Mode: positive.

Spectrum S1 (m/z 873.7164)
	127.1105: 198
	365.3141: 325
	383.3312: 999 "C27H43O+"
	384.3380: 415 "C27H44O+•"
	401.3416: 860 "C27H45O2+"
	402.3463: 164
	419.3570: 245
	437.1958: 353
	437.3617: 186 "C27H49O4+"
	443.3142: 170 "C28H43O4+"
Call: Ion formula probably C54H97O8+. This scan alone may not settle the call. Confidence 0.79. Retention 5.3 min.

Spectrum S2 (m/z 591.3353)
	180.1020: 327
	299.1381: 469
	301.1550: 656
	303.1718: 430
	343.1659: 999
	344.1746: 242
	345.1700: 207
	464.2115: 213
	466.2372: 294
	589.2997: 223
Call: No confident match or formula. Retention 6.2 min.

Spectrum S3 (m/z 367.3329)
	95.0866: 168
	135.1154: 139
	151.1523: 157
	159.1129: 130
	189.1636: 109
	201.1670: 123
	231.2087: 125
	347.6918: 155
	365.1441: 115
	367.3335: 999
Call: Ion formula probably C22H43N2O2+. The call may need more than this one scan. Retention 5.8 min.

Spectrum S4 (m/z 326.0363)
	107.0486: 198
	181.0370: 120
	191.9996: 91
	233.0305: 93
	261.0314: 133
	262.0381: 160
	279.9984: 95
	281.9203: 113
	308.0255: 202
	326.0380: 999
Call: Ion formula probably C11H12N5O3S2+. This scan alone may not settle the call. Retention 1.5 min.

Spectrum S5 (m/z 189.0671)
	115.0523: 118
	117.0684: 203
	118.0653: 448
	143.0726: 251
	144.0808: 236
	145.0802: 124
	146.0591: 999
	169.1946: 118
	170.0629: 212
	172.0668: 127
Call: Low-mass fragments fit 118.0653 C8H8N+. Retention 1.0 min.

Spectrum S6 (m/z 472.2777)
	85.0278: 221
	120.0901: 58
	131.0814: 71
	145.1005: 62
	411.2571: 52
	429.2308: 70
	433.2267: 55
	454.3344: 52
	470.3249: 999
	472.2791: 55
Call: Low-mass fragments fit 145.1005 C11H13+, 131.0814 C5H11N2O2+, 85.0278 C4H5O2+. Retention 6.1 min.

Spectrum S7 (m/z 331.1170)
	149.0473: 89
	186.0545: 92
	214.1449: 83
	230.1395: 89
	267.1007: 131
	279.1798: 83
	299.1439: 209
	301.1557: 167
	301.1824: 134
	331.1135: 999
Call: Precursor loses CH2O2 + H2O to 267.1007. Retention 4.1 min.

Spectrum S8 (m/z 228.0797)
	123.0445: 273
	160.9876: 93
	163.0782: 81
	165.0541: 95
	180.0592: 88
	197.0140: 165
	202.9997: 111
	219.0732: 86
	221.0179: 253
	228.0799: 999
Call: Low-mass fragments fit 123.0445 C7H7O2+. Retention 2.5 min.

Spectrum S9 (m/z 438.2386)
	162.0912: 59 "C10H12NO+"
	180.0990: 55
	205.0977: 94 "C11H13N2O2+"
	207.1124: 390 "C11H15N2O2+"
	208.1170: 127
	313.1518: 188
	314.1620: 554 "C18H22N2O3+•"
	315.1635: 141
	436.2225: 40
	438.2396: 999 "C25H32N3O4+ precursor"
Call: [M+H]+ of C25H31N3O4; best candidate, uncertain: Dicoumaroyl Spermidine, O=C(C=Cc1ccc(O)cc1)NCCCCNCCCNC(=O)C=Cc1ccc(O)cc1. This scan alone may not settle the call. Confidence 0.64. Retention 3.0 min.
Ranked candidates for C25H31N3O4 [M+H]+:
Dicoumaroyl Spermidine, O=C(C=Cc1ccc(O)cc1)NCCCCNCCCNC(=O)C=Cc1ccc(O)cc1: 64%
none of these: 36%

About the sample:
Species: Homo sapiens
Acquired on: impact
This injection: method: C18 reverse phase, ESI positive, Maxis Impact HD; clinical group: healthy; extract: ethanol-water (9:1); time: day 2; material: feces
Study: Malawi Legume Study
